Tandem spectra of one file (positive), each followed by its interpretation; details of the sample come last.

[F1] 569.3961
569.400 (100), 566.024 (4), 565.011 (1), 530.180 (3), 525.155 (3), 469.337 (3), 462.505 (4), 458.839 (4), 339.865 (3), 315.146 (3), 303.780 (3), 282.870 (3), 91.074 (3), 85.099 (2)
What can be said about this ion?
Ion formula probably C30H58NaO8+. This ion alone may not settle the call. Observed at 7.7 min.

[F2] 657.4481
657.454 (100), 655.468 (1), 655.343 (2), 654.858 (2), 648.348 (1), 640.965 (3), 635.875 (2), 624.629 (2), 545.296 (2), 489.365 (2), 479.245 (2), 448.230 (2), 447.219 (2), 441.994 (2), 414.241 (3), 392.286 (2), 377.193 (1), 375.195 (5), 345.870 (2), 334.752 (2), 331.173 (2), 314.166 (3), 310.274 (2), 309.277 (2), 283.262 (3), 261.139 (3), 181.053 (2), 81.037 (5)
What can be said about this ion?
Ion formula probably C34H66NaO10+. This ion alone may not settle the call. Observed at 7.7 min.

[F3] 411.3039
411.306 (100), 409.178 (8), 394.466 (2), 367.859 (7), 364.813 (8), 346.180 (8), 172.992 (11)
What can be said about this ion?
Ion formula probably C22H44NaO5+. This ion alone may not settle the call. Observed at 7.7 min.

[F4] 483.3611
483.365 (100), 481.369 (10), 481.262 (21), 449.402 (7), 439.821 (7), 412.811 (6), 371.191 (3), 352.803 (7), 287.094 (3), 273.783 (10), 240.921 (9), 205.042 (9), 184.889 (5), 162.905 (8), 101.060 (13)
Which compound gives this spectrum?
Ion formula probably C26H52NaO6+. This ion alone may not settle the call. Observed at 8.2 min.

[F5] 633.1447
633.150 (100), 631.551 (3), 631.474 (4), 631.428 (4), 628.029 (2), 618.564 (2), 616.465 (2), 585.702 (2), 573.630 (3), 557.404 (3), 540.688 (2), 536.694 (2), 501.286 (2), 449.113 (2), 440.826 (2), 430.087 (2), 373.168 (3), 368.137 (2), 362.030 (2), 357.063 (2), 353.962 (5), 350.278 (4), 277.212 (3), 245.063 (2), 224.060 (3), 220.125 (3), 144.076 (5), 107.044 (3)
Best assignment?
Ion formula probably C27H30NaO16+. This scan alone may not settle the call. Observed at 8.1 min.

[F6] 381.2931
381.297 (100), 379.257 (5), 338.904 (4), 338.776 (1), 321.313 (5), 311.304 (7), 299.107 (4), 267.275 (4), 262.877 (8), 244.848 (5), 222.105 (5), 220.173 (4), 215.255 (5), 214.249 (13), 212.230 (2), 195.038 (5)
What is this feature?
Ion formula probably C21H42NaO4+. This ion alone may not settle the call. Observed at 7.8 min.

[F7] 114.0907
114.092 (100) C6H12NO+ precursor, 110.568 (4), 96.082 (17) C6H10N+ (H2O lost)
What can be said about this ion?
C6H12NO+; most likely C6H11NO as [M+H]+. No structure assigned. This scan alone may not settle the call. Estimated probability 0.76. Observed at 8.5 min.
Ranked candidates for C6H11NO [M+H]+: N-Formylpiperidine, O=CN1CCCCC1: 27%; 3-methyl-2-(methylamino)but-3-enal, C=C(C)C(C=O)NC: 9%; N-[(E)-pent-2-en-3-yl]formamide, CC=C(CC)NC=O: 5%; something else: 59%

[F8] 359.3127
357.355 (4), 357.181 (5), 342.315 (9), 341.302 (100) C21H41O3+ (H2O lost), 304.303 (6), 303.308 (7), 285.272 (11), 268.273 (17), 267.263 (72), 249.257 (5) C18H33+, 217.911 (7), 185.889 (14), 167.180 (9) C12H23+, 165.157 (4), 154.164 (6), 153.161 (8), 138.130 (8), 137.131 (5) C10H17+, 111.115 (12), 109.101 (32) C8H13+, 99.121 (6), 97.102 (17) C7H13+, 95.084 (16) C7H11+, 84.087 (7), 81.070 (9) C6H9+
Best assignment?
C21H43O4+; most likely C21H42O4 as [M+H]+. No structure assigned. This scan alone may not settle the call. Estimated probability 0.75. Observed at 7.8 min.

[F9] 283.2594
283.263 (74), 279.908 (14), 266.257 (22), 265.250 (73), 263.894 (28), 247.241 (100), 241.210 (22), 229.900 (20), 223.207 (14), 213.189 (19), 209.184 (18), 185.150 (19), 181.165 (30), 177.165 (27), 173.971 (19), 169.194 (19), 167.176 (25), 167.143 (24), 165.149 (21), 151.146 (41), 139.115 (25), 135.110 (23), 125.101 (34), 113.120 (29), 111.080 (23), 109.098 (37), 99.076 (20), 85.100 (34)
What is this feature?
Mass differences fit H2O to 265.250, C3H6 to 241.210. Small ions: 169.194 C12H25+, 85.100 C6H13+. Formula: undetermined. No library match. Observed at 7.7 min.

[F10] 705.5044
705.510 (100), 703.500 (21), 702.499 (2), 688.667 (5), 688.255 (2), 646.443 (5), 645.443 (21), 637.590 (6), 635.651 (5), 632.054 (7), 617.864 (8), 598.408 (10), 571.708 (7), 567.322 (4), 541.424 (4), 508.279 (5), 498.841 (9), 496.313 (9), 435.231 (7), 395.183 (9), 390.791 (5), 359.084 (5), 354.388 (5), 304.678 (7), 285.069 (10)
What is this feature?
Ion formula probably C36H74NaO11+. This ion alone may not settle the call. Observed at 7.9 min.

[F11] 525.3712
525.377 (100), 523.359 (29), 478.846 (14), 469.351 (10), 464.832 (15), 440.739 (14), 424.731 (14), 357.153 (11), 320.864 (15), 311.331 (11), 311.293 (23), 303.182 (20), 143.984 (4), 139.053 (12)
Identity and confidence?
Ion formula probably C28H54NaO7+. This scan alone may not settle the call. Observed at 7.8 min.

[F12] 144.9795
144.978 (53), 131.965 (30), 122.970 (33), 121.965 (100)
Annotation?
Likely inorganic or metal-containing ion. Estimated probability 0.80. Observed at 8.3 min.

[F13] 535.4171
535.418 (18) C29H59O8+ precursor, 496.882 (7), 481.263 (11), 473.393 (18), 458.309 (11), 438.779 (11), 431.358 (4), 430.359 (14), 429.354 (36) C25H49O5+, 411.350 (6), 386.325 (6), 373.336 (7) C22H45O4+, 359.436 (4), 312.302 (13), 311.336 (8), 311.295 (100) C20H39O2+, 298.278 (11), 279.061 (8), 206.007 (11), 202.181 (10), 153.005 (12) C3H5O7+, 145.091 (8)
What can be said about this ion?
C29H59O8+; most likely C29H58O8 as [M+H]+. No structure assigned. Class: Glycerolipids. This scan alone may not settle the call. Estimated probability 0.90. Observed at 7.8 min.

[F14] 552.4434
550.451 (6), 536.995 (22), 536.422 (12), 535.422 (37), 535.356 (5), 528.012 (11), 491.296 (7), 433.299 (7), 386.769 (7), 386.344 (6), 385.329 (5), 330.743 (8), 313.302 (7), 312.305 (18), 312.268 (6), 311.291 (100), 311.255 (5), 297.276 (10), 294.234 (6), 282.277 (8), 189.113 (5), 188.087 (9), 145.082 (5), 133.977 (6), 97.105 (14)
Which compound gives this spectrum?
Ion formula probably C29H62NO8+. This ion alone may not settle the call. Some main peaks are unassigned, so the spectrum may be mixed. Observed at 7.9 min.

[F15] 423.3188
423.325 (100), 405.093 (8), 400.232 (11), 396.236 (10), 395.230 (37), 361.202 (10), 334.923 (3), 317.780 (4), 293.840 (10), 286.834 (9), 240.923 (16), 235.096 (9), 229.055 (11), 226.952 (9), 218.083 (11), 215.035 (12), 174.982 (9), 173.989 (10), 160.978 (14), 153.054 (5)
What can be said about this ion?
Ion formula probably C27H44NaO2+. This ion alone may not settle the call. Some main peaks are unassigned, so the spectrum may be mixed. Observed at 8.2 min.

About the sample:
Organism or sample type: Homo sapiens
Acquired on: maXis
Sample metadata: material: facial skin swab; method: C18 reverse phase, ESI positive, maXis; extract: ethanol-water 1:1; clinical group: healthy
Dataset: Shiseido skin samples
Tags: skin, beauty products
